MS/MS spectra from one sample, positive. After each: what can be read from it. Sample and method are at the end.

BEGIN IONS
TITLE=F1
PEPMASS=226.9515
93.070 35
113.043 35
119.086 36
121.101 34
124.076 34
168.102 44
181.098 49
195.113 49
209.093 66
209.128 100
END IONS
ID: Reads as inorganic or metal-containing ion. A better scan would help confirm this. (p = 0.78). RT = 0.6 min

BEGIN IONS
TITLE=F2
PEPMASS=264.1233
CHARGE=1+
160.112 3 C11H14N+
190.123 3 C12H16NO+
202.123 2 C13H16NO+
204.102 2 C12H14NO2+
204.138 2
218.118 5 C13H16NO2+
220.133 2
246.112 9
246.151 4
264.124 100 C14H18NO4+ precursor
END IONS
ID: The ion is C14H18NO4+. (p = 1.00). RT = 0.6 min

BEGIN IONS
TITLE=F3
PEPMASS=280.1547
216.102 2 C13H14NO2+
220.133 2 C13H18NO2+
222.113 3 C12H16NO3+
234.111 2
234.149 2 C14H20NO2+
248.091 2
262.104 5
262.145 3 C15H20NO3+
262.181 2
280.155 100 C15H22NO4+ precursor
END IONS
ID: Ion formula probably C15H22NO4+. (p = 0.80). RT = 0.6 min

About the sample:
Source given for the study: environmental samples
Instrument: Q Exactive
Preparation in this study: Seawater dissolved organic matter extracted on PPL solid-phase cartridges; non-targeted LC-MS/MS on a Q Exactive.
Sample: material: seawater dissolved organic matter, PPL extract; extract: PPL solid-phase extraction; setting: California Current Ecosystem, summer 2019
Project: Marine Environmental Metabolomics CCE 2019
